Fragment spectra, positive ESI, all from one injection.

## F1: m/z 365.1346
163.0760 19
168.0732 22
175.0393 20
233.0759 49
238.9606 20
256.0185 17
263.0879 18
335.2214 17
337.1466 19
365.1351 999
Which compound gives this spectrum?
Best ion formula, uncertain: C20H22NaO5+. This ion alone may not settle the call. It comes off at 0.8 min.

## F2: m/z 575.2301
261.1092 400
262.1038 88
263.1250 87
311.1883 82 C17H27O5+
337.1046 999
338.0759 85
338.1064 108
365.1344 803
366.1306 100
367.1372 119
What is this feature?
Best ion formula, uncertain: C31H36NaO9+. A better scan would help confirm this. It comes off at 1.1 min.

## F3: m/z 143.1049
96.0909 114
97.0665 176 C6H9O+ loss of C2H6O
108.9593 155
125.0950 460 C8H13O+ loss of H2O
130.9863 81
137.9570 122
143.1082 999 C8H15O2+ (precursor)
Best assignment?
Best ion formula, uncertain: C8H15O2+. It comes off at 1.2 min.
Ranked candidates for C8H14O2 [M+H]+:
  ethyl 2-hexenoate, CCCC=CC(=O)OCC (0.43)
  something else (0.57)

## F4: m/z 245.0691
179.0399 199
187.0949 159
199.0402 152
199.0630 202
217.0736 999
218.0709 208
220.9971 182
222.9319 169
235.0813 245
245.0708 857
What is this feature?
Ranked ion formulas (unconfirmed): C16H9N2O+ 0.24; C8H13N4O3S+ 0.10. Losses from the precursor: CO to 217.0736, CH2O2 to 199.0630. It comes off at 1.3 min.

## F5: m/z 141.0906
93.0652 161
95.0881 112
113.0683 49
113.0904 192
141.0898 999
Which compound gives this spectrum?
Likely formula C8H12O2 ([M+H]+, ion C8H13O2+). It comes off at 1.7 min.

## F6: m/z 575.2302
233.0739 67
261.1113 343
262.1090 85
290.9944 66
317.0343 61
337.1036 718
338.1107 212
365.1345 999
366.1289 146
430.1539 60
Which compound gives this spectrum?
Best ion formula, uncertain: C31H36NaO9+. A better scan would help confirm this. It comes off at 1.8 min.

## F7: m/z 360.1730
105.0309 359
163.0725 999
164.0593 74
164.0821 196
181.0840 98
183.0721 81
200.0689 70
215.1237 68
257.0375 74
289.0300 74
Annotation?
Ranked ion formulas (unconfirmed): C19H26N3O2S+ 0.13. It comes off at 1.9 min.

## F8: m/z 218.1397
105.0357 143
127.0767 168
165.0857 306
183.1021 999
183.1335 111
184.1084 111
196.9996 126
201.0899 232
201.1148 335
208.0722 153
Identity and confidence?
The ion is C10H20NO4+. A better scan would help confirm this. It comes off at 1.9 min.

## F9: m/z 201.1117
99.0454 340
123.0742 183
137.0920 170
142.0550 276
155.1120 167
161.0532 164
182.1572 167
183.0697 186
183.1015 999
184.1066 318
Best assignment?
Best ion formula, uncertain: C10H17O4+. It comes off at 2.0 min.

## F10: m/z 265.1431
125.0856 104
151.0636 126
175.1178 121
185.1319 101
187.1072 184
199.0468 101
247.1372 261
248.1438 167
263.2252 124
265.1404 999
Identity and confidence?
Best ion formula, uncertain: C15H21O4+. It comes off at 2.1 min.

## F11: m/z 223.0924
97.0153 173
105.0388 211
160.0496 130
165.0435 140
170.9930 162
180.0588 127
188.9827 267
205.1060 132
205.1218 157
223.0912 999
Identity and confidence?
Best ion formula, uncertain: C10H16NaO4+. This ion alone may not settle the call. It comes off at 2.1 min.

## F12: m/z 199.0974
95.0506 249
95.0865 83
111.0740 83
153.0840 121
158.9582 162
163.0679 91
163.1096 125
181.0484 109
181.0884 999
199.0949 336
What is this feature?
The ion is C10H15O4+. A better scan would help confirm this. It comes off at 2.1 min.

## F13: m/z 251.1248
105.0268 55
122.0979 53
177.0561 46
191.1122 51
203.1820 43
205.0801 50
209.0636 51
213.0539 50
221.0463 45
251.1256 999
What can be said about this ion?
Best ion formula, uncertain: C12H20NaO4+. This ion alone may not settle the call. It comes off at 2.2 min.

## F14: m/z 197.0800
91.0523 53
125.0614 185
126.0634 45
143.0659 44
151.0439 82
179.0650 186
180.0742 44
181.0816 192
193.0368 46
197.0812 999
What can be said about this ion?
The ion is C10H13O4+. A better scan would help confirm this. It comes off at 2.2 min.

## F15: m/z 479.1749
167.0710 259 C9H11O3+
185.0808 999 C9H13O4+
186.0900 170
194.0567 173
197.0807 355 C10H13O4+
209.0777 612
227.0901 774 C11H15O5+
281.1007 596 C14H17O6+ loss of C6H14O7
299.1118 344 C14H19O7+ loss of C6H12O6
317.1216 247 C14H21O8+ loss of C6H10O5
What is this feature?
[M+H]+ of C20H30O13; probably Kelampayoside A, COc1cc(OC2OC(COC3OCC(O)(CO)C3O)C(O)C(O)C2O)cc(OC)c1OC or a near isomer. It comes off at 2.2 min.
Ranked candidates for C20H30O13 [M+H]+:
  Kelampayoside A, COc1cc(OC2OC(COC3OCC(O)(CO)C3O)C(O)C(O)C2O)cc(OC)c1OC (0.23)
  COc1cc(OC2OC(COC3OCC(O)C(O)C3O)C(O)C(O)C2O)cc(OC)c1OC (0.03)
  something else (0.74)

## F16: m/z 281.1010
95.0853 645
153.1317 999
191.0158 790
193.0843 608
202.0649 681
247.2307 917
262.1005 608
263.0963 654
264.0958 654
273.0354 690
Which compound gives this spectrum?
The ion is C14H17O6+. Possibly formed in the source. Much of the strong signal is not assigned to this ion. It comes off at 2.3 min.

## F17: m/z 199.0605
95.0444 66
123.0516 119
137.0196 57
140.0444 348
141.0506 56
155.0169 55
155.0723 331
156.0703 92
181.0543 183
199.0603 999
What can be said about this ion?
Likely formula C9H10O5 ([M+H]+, ion C9H11O5+). It comes off at 2.3 min.

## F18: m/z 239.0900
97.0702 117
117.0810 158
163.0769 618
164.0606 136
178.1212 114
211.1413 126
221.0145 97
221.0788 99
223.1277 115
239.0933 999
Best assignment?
Ranked ion formulas (unconfirmed): C12H15O5+ 0.61. If right, neutral C12H14O5, [M+H]+. Assuming C12H15O5+: assigned ions: 221.0788 C12H13O4+, 163.0769 C10H11O2+. Losses from the precursor: H2O to 221.0788. It comes off at 2.3 min.

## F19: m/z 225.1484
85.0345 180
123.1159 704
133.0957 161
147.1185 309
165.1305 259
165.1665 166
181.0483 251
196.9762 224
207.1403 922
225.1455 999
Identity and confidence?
Best ion formula, uncertain: C13H21O3+. It comes off at 2.3 min.

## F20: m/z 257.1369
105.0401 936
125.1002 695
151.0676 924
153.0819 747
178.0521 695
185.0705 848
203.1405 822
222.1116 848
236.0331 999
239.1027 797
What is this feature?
Best ion formula, uncertain: C13H21O5+. A better scan would help confirm this. Much of the strong signal is not assigned to this ion. It comes off at 2.3 min.

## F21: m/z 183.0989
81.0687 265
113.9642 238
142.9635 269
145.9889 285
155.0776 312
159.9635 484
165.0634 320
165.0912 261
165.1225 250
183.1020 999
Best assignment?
Best ion formula, uncertain: C10H15O3+. A better scan would help confirm this. Much of the strong signal is not assigned to this ion. It comes off at 2.3 min.

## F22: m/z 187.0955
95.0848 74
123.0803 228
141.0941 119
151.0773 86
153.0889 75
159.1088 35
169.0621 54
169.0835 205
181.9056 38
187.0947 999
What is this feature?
The ion is C9H15O4+. A better scan would help confirm this. It comes off at 2.4 min.

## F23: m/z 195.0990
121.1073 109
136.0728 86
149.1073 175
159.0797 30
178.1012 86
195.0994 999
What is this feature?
Best ion formula, uncertain: C11H15O3+. A better scan would help confirm this. It comes off at 2.4 min.

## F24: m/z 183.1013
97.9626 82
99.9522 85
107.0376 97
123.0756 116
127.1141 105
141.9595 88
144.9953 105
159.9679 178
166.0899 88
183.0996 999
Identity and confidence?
Best ion formula, uncertain: C10H15O3+. A better scan would help confirm this. It comes off at 2.4 min.

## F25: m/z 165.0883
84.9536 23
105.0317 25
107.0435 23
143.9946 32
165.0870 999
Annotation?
The ion is C8H14NaO2+. This ion alone may not settle the call. It comes off at 2.5 min.

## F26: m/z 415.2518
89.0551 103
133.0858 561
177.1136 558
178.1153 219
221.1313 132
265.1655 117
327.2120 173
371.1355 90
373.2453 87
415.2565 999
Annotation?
Likely Nonaethylene glycol, OCCOCCOCCOCCOCCOCCOCCOCCOCCO (C18H38O10, [M+H]+). It comes off at 2.5 min.

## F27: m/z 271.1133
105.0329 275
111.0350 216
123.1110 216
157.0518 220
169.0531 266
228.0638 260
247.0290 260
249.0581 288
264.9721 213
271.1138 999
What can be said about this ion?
The ion is C11H20NaO6+. This ion alone may not settle the call. Much of the strong signal is not assigned to this ion. It comes off at 2.6 min.

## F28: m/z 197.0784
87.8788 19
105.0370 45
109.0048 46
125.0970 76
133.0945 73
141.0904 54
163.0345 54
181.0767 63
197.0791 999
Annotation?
The ion is C8H14NaO4+. This ion alone may not settle the call. It comes off at 2.6 min.

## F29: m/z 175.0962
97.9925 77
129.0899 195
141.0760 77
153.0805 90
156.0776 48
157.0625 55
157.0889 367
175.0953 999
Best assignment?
Likely formula C8H14O4 ([M+H]+, ion C8H15O4+). It comes off at 2.6 min.

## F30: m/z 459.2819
133.0843 999 C6H13O3+ (*CCOCCOCCO)
134.0939 314
135.1031 218 C6H15O3+ (*CCOCCOCCO)
177.1133 806 C8H17O4+ (*CCOCCOCCOCCO)
178.1097 250
221.1396 529 C10H21O5+ (*CCOCCOCCOCCOCCO)
233.0763 232
265.1539 262
371.2284 403 C16H35O9+ (*OCCOCCOCCOCCOCCOCCOCCOCCO)
459.2784 984 C20H43O11+ (precursor)
Identity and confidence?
Likely decaethylene glycol, OCCOCCOCCOCCOCCOCCOCCOCCOCCOCCO (C20H42O11, [M+H]+). Class: Organooxygen compounds. It comes off at 2.7 min.
Ranked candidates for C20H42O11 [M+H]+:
  decaethylene glycol, OCCOCCOCCOCCOCCOCCOCCOCCOCCOCCO (0.79)
  something else (0.21)

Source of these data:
Source given for the study: environmental samples
MS platform: maXis
Method: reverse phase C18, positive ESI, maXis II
Material: soil swab near human cadaver
Setting: temperate forest facility
Treatment: cadaver decomposition
Project: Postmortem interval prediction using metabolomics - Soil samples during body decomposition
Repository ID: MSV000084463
